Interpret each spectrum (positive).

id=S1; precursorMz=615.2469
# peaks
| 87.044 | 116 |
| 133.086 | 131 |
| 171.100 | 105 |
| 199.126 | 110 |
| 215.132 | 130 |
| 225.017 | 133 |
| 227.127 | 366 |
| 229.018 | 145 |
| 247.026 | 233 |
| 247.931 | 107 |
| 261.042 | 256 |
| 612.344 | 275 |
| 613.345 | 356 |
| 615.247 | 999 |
Small ions: 133.086 C6H13O3+, 87.044 C4H7O2+. No confident formula. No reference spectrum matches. Retention time: 4.8 min.

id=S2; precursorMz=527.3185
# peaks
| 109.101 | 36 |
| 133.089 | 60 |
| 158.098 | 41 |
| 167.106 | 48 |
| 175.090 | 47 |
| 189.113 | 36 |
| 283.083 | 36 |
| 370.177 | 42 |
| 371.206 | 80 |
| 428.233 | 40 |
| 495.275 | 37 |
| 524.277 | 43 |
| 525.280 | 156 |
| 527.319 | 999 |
Small ions: 109.101 C8H13+. No confident formula. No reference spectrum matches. Retention time: 4.4 min.

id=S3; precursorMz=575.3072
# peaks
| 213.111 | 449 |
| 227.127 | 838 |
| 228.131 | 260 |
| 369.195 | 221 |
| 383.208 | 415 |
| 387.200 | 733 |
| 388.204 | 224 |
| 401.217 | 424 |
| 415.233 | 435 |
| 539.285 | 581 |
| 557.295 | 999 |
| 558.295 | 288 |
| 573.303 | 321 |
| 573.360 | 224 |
Ion formula probably C28H47O12+. Retention time: 4.7 min.
Peak assignments: 557.295 = C28H45O11+ loss of H2O; 539.285 = C28H43O10+ loss of 2 H2O; 415.233 = C21H35O8+; 401.217 = C20H33O8+; 387.200 = C19H31O8+; 227.127 = C12H19O4+; 213.111 = C11H17O4+

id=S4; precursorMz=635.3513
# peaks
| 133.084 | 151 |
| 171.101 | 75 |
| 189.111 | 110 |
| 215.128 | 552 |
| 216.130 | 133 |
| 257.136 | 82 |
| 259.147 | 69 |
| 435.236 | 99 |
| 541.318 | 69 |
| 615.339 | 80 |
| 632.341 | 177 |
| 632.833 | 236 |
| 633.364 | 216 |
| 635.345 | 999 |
Small ions: 171.101 C9H15O3+. No confident formula. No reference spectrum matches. Retention time: 4.6 min.

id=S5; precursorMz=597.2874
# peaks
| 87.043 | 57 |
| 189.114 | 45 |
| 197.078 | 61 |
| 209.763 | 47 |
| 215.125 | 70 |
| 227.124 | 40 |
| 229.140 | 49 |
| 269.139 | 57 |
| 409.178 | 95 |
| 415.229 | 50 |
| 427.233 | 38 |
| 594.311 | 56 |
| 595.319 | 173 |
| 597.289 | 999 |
Ion formula probably C28H46NaO12+. This scan alone may not settle the call. Retention time: 4.7 min.

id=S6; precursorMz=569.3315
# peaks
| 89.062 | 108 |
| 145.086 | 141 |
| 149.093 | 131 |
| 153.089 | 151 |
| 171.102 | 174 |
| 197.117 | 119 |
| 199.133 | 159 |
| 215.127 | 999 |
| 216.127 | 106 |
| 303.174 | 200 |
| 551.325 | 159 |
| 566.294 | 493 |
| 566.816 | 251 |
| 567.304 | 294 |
Ion formula C30H49O10+; adduct and structure open. Retention time: 4.6 min.

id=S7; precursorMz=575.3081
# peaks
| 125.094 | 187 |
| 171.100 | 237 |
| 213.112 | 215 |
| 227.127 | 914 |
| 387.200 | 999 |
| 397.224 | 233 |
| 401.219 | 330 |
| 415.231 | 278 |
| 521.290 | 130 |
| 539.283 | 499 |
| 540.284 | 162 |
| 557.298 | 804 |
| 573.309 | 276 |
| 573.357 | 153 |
Ion formula probably C28H47O12+. This scan alone may not settle the call. Retention time: 4.7 min.

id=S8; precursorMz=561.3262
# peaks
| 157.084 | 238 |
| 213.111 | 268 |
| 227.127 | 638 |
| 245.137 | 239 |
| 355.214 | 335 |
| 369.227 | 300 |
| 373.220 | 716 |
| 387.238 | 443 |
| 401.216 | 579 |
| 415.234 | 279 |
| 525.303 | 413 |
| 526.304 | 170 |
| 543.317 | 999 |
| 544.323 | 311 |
Ion formula probably C28H49O11+. Retention time: 4.8 min.
Peak assignments: 543.317 = C28H47O10+ loss of H2O; 525.303 = C28H45O9+ loss of 2 H2O; 401.216 = C20H33O8+; 387.238 = C20H35O7+; 373.220 = C19H33O7+; 369.227 = C20H33O6+; 245.137 = C12H21O5+; 227.127 = C12H19O4+; 213.111 = C11H17O4+

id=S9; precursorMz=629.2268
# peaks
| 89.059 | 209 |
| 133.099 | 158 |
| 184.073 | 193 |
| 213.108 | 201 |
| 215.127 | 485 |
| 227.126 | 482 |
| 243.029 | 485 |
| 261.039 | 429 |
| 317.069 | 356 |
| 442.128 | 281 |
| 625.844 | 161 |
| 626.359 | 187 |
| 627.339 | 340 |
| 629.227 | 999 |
Small ions: 89.059 C4H9O2+. No confident formula. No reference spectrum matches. Retention time: 4.7 min.

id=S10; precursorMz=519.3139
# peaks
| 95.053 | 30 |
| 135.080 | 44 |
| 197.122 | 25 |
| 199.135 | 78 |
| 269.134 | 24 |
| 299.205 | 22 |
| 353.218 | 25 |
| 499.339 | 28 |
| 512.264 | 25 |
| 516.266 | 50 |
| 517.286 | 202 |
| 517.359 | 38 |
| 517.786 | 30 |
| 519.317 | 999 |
Small ions: 135.080 C9H11O+. No confident formula. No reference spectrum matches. Retention time: 4.8 min.

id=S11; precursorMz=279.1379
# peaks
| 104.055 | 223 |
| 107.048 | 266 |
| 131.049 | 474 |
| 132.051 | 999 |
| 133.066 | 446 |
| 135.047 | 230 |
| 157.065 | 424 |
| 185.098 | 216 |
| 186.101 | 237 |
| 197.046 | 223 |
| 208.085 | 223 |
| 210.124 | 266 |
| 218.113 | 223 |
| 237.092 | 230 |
No confident formula. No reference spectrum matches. Retention time: 4.4 min.

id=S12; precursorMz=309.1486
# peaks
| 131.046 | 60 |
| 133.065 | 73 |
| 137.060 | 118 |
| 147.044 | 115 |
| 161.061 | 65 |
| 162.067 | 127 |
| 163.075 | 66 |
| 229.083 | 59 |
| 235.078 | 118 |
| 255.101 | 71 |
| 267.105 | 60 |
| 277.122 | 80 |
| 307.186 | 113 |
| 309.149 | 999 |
Ion formula C20H21O3+; adduct and structure open. Retention time: 4.6 min.

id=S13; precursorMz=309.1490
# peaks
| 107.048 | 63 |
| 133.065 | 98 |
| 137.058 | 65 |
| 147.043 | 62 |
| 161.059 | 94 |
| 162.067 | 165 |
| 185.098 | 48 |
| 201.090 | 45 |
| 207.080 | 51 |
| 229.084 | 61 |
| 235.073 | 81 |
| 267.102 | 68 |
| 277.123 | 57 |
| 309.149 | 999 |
Ion C20H21O3+, likely [M+H]+ of C20H20O3; structure open. Retention time: 4.6 min.
Peak assignments: 309.149 = C20H21O3+ precursor; 267.102 = C17H15O3+ loss of C3H6; 229.084 = C14H13O3+ loss of C6H8; 207.080 = C15H11O+; 201.090 = C13H13O2+; 162.067 = C10H10O2+•; 161.059 = C10H9O2+; 147.043 = C9H7O2+; 137.058 = C8H9O2+; 133.065 = C9H9O+; 107.048 = C7H7O+

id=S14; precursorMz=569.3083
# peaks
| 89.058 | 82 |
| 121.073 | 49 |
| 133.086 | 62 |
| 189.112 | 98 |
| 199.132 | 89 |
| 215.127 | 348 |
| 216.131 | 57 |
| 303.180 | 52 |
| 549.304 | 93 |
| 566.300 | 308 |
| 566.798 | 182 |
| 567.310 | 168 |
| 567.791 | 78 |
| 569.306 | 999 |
Small ions: 133.086 C6H13O3+. No confident formula. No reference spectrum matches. Retention time: 4.6 min.

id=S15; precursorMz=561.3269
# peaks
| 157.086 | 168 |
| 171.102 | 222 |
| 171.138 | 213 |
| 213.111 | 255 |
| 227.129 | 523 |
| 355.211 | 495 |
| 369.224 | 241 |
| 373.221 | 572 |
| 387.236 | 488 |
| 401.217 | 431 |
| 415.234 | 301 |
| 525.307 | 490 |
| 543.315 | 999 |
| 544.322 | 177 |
Ion formula probably C28H49O11+. Retention time: 4.8 min.
Peak assignments: 544.322 = C28H48O10+•; 543.315 = C28H47O10+ loss of H2O; 401.217 = C20H33O8+; 387.236 = C20H35O7+; 373.221 = C19H33O7+; 355.211 = C19H31O6+; 213.111 = C11H17O4+; 171.138 = C10H19O2+; 157.086 = C8H13O3+
